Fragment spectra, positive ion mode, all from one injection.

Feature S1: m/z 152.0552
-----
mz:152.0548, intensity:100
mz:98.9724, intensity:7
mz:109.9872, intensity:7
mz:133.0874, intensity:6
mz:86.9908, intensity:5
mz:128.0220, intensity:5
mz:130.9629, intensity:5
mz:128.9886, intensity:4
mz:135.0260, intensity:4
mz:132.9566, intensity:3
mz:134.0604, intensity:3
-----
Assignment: Ion formula probably C5H6N5O+. This scan alone may not settle the call. RT 1.4 min.

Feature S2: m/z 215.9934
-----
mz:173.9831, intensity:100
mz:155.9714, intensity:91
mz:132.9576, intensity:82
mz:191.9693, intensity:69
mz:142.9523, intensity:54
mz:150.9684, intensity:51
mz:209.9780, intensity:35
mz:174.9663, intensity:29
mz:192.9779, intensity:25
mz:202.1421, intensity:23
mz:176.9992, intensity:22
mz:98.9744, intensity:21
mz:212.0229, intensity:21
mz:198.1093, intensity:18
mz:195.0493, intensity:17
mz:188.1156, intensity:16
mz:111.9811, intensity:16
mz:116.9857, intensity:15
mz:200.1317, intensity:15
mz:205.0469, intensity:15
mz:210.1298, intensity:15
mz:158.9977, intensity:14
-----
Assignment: Reads as inorganic or metal-containing ion. This scan alone may not settle the call. RT 1.4 min.

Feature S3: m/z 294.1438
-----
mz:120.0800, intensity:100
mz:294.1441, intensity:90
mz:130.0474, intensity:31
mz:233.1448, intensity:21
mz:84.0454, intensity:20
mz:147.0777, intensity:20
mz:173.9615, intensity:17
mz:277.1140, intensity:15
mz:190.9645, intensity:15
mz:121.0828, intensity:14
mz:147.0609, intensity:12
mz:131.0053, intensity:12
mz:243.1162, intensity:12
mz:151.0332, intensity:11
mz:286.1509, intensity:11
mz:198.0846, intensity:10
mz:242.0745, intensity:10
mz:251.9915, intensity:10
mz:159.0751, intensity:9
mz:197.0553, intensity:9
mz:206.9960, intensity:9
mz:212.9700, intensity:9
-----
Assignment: Ion formula probably C14H20N3O4+. RT 1.4 min.
Chance of each structure for C14H19N3O4 [M+H]+: 14% Phe-Gln, NC(=O)CCC(NC(=O)C(N)Cc1ccccc1)C(=O)O; 86% other
Fragment ions: 84.0454: C4H6NO+; 120.0800: C8H10N+; 130.0474: C5H8NO3+; 159.0751: C6H11N2O3+; 197.0553: C8H9N2O4+ loss of C6H11N; 198.0846: C8H12N3O3+ loss of C6H8O; 277.1140: C14H17N2O4+ loss of NH3; 294.1441: C14H20N3O4+ (precursor)

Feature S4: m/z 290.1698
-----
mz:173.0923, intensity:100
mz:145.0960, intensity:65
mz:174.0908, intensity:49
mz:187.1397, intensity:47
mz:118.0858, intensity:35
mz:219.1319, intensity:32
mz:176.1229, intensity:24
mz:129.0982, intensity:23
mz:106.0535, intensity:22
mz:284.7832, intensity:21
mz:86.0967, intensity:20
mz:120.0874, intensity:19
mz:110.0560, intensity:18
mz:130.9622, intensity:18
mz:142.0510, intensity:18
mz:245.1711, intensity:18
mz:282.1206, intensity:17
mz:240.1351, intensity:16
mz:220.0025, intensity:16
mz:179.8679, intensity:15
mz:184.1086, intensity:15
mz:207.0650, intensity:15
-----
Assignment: Fragments with one fitting formula: 118.0858 C5H12NO2+, 86.0967 C5H12N+. Commonly read as 86.0967 (leucine or isoleucine immonium), though other structures fit. Candidate ion formulas, none certain: C12H24N3O5+, score 0.09. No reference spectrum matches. RT 1.5 min.

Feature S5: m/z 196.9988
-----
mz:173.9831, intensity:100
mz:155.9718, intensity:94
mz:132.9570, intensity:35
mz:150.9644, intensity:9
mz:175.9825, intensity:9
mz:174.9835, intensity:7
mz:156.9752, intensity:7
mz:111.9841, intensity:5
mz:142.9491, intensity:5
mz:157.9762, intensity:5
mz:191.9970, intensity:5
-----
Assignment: Reads as inorganic or metal-containing ion. RT 1.4 min.

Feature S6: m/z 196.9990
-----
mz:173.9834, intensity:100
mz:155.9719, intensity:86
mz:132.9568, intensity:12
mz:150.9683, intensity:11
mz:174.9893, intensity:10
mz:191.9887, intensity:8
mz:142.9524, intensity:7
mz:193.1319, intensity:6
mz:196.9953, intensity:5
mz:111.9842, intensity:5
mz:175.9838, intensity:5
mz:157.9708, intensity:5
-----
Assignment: Reads as inorganic or metal-containing ion. RT 1.4 min.

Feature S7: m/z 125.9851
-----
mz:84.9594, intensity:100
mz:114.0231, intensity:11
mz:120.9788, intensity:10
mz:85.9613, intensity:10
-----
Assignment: Ion formula probably C3H6Cl2N+. This scan alone may not settle the call. RT 1.5 min.
Fragment ions: 84.9594: CH3Cl2+ loss of C2H3N

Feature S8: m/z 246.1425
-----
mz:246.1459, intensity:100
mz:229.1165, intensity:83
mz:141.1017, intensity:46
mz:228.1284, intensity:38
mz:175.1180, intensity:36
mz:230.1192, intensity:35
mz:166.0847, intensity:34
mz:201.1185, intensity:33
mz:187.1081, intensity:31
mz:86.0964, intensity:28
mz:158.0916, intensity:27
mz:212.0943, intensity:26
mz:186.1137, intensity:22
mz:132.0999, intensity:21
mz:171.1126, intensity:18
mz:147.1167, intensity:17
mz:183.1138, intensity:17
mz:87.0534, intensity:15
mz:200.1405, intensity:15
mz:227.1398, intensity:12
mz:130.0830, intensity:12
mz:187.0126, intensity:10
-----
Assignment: [M+H]+ of C10H19N3O4; probably Asparaginyl-Isoleucine, CCC(C)C(NC(=O)C(N)CC(N)=O)C(=O)O or a near isomer. RT 1.4 min.
Chance of each structure for C10H19N3O4 [M+H]+: 43% Asparaginyl-Isoleucine, CCC(C)C(NC(=O)C(N)CC(N)=O)C(=O)O; 6% Asn-Leu, CC(C)CC(NC(=O)C(N)CC(N)=O)C(=O)O; 51% other
Fragment ions: 86.0964: C5H12N+; 87.0534: C3H7N2O+; 132.0999: C6H14NO2+; 141.1017: C7H13N2O+; 158.0916: C6H12N3O2+ loss of C4H8O2; 166.0847: C9H12NO2+ loss of CH8N2O2; 171.1126: C8H15N2O2+ loss of C2H5NO2; 187.1081: C8H15N2O3+ loss of C2H5NO; 229.1165: C10H17N2O4+ loss of NH3; 246.1459: C10H20N3O4+ (precursor)

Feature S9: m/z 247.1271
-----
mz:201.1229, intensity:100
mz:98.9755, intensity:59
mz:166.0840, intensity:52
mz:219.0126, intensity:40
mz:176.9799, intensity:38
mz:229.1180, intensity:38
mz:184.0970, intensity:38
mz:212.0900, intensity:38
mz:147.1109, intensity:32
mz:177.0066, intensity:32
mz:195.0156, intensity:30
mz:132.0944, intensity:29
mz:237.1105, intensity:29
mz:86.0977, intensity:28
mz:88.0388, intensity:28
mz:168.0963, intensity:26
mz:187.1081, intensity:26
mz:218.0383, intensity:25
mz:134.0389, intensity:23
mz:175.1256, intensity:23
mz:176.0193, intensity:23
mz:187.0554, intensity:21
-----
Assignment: Precursor loses H2O to 229.1180, H2O + NH3 to 212.0900, CH2O2 to 201.1229, C2H4O2 to 187.1081. Fragments with one fitting formula: 88.0388 C3H6NO2+. No formula scored well. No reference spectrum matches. RT 1.5 min.

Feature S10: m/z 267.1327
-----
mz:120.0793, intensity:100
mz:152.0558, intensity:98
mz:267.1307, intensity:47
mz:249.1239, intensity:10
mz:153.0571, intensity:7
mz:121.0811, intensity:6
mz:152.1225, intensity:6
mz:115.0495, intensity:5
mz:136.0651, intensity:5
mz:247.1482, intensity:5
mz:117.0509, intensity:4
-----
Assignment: Ion formula probably C13H19N2O4+. This scan alone may not settle the call. RT 1.4 min.
Fragment ions: 115.0495: C4H7N2O2+; 120.0793: C8H10N+; 249.1239: C13H17N2O3+ loss of H2O; 267.1307: C13H19N2O4+ (precursor)

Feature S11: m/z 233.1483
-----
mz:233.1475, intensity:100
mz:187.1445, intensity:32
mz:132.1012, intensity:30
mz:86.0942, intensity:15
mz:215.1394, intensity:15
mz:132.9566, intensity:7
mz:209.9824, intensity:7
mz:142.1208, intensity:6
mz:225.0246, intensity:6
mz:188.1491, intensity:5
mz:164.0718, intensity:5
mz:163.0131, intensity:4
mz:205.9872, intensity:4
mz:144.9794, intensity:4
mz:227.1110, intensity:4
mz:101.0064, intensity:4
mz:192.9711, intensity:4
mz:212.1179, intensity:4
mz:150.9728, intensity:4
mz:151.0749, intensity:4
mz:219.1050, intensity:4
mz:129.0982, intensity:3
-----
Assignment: Ion formula probably C10H21N2O4+. RT 1.4 min.
Fragment ions: 86.0942: C5H12N+; 132.1012: C6H14NO2+; 142.1208: C8H16NO+ loss of C2H5NO3; 151.0749: C9H11O2+ loss of CH10N2O2; 187.1445: C9H19N2O2+ loss of CH2O2; 215.1394: C10H19N2O3+ loss of H2O; 233.1475: C10H21N2O4+ (precursor)

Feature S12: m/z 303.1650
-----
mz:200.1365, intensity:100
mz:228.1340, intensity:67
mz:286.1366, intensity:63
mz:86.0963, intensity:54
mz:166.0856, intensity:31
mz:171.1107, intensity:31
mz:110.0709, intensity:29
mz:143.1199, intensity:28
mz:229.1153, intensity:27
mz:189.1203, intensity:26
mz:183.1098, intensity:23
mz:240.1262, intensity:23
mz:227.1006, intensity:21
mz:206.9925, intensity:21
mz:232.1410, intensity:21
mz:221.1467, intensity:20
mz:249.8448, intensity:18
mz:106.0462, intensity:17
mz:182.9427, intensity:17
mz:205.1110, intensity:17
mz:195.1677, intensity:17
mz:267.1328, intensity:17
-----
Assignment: Ion formula probably C12H23N4O5+. RT 1.5 min.
Chance of each structure for C12H22N4O5 [M+H]+: 23% Asn-Ile-Gly, CCC(C)C(NC(=O)C(N)CC(N)=O)C(=O)NCC(=O)O; 5% Asn-Leu-Gly, CC(C)CC(NC(=O)C(N)CC(N)=O)C(=O)NCC(=O)O; 4% Leu-Asn-Gly, CC(C)CC(N)C(=O)NC(CC(N)=O)C(=O)NCC(=O)O; 68% other
Fragment ions: 86.0963: C5H12N+; 110.0709: C5H8N3+; 166.0856: C9H12NO2+; 171.1107: C8H15N2O2+; 183.1098: C9H15N2O2+; 189.1203: C8H17N2O3+; 200.1365: C9H18N3O2+; 221.1467: C9H21N2O4+ loss of C3H2N2O; 227.1006: C10H15N2O4+ loss of C2H8N2O; 229.1153: C10H17N2O4+ loss of C2H6N2O; 286.1366: C12H20N3O5+ loss of NH3

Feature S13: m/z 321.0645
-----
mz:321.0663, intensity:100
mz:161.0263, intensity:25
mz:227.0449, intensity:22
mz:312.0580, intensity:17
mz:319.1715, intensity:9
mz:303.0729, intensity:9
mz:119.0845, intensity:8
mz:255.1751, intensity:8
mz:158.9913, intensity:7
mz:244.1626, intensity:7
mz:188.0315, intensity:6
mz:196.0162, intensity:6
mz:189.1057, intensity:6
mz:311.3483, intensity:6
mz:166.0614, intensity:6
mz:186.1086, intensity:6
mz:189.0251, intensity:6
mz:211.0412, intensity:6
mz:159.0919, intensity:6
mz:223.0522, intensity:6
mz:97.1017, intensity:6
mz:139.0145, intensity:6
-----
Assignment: Precursor loses C5H8O4 to 189.0251. Fragments with one fitting formula: 97.1017 C7H13+. No formula scored well. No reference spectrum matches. RT 1.4 min.

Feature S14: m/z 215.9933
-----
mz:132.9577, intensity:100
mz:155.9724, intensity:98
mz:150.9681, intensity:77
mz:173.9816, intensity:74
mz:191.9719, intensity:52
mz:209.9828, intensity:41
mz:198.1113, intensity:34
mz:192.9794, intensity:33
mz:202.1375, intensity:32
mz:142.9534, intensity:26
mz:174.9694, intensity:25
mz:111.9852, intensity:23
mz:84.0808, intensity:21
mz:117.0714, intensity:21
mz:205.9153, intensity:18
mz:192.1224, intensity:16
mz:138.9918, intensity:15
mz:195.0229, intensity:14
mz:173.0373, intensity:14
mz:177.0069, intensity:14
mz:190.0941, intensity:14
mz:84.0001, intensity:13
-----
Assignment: Reads as inorganic or metal-containing ion. This scan alone may not settle the call. RT 1.5 min.

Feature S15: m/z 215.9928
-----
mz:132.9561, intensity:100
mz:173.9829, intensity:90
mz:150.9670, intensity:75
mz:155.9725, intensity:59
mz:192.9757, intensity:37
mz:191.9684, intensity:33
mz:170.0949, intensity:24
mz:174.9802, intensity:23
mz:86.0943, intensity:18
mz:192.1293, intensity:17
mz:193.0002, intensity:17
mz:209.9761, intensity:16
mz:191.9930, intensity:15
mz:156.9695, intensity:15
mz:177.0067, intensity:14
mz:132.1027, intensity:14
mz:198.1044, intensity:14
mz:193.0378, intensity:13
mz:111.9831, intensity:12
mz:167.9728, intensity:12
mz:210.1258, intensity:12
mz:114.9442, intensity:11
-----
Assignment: Reads as inorganic or metal-containing ion. This scan alone may not settle the call. RT 1.3 min.

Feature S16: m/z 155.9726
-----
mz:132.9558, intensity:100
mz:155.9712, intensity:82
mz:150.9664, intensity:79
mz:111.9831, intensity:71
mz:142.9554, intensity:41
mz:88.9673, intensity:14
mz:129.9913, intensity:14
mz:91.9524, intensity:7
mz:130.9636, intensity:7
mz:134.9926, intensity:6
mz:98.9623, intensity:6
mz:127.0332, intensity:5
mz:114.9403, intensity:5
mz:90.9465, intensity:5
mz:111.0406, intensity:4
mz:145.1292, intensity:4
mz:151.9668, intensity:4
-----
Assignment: Reads as inorganic or metal-containing ion. RT 1.4 min.

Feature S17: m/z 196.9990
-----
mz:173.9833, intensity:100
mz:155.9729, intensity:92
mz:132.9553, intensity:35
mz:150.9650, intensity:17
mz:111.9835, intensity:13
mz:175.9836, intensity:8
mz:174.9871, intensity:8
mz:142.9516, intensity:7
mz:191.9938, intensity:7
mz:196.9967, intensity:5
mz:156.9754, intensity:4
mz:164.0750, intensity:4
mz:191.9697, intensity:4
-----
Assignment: Reads as inorganic or metal-containing ion. RT 1.4 min.

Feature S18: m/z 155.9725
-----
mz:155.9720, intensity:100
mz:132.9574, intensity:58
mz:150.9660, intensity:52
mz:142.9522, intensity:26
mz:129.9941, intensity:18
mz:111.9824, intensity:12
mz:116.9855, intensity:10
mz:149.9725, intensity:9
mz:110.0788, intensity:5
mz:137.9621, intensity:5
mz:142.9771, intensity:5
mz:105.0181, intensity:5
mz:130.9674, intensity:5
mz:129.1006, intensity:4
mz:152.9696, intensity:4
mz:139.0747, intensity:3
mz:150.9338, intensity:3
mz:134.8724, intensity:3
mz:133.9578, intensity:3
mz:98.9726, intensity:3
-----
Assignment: Reads as inorganic or metal-containing ion. RT 1.4 min.

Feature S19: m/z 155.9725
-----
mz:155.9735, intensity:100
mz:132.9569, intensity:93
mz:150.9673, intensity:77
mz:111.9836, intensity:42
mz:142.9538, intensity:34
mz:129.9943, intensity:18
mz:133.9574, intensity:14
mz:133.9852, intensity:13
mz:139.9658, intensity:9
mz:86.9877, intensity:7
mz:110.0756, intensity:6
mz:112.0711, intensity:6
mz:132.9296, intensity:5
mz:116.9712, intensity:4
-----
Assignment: Reads as inorganic or metal-containing ion. RT 1.4 min.

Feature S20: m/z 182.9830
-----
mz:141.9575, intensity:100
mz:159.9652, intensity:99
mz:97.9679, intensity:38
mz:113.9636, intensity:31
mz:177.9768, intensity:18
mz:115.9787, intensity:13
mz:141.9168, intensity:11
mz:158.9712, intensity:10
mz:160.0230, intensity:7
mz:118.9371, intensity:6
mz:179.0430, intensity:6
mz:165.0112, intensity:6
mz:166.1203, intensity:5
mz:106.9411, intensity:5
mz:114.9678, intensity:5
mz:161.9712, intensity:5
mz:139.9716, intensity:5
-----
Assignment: Reads as inorganic or metal-containing ion. RT 1.4 min.

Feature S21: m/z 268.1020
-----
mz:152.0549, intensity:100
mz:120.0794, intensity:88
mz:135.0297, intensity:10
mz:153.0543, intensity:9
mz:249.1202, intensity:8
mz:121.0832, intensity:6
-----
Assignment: [M+H]+ of C10H13N5O4; best candidate, uncertain: 2'-Deoxyguanosine, N=c1nc(O)c2ncn(C3CC(O)C(CO)O3)c2[nH]1. RT 1.4 min.
Chance of each structure for C10H13N5O4 [M+H]+: 56% 2'-Deoxyguanosine, N=c1nc(O)c2ncn(C3CC(O)C(CO)O3)c2[nH]1; 4% Nc1nc(=O)c2ncn(C3OC(CO)CC3O)c2[nH]1; 40% other
Fragment ions: 120.0794: C8H10N+; 135.0297: C5H3N4O+; 152.0549: C5H6N5O+

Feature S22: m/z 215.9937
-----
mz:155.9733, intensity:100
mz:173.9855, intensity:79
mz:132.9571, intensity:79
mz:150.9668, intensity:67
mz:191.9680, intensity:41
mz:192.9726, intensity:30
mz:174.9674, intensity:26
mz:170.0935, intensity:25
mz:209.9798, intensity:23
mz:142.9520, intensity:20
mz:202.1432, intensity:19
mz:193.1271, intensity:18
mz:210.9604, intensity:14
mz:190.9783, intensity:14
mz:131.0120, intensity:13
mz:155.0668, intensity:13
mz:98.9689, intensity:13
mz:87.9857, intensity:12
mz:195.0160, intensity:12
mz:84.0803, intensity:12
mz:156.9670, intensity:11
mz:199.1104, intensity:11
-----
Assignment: Reads as inorganic or metal-containing ion. This scan alone may not settle the call. RT 1.3 min.

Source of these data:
Organism: Mus musculus
Instrument: maXis
Preparation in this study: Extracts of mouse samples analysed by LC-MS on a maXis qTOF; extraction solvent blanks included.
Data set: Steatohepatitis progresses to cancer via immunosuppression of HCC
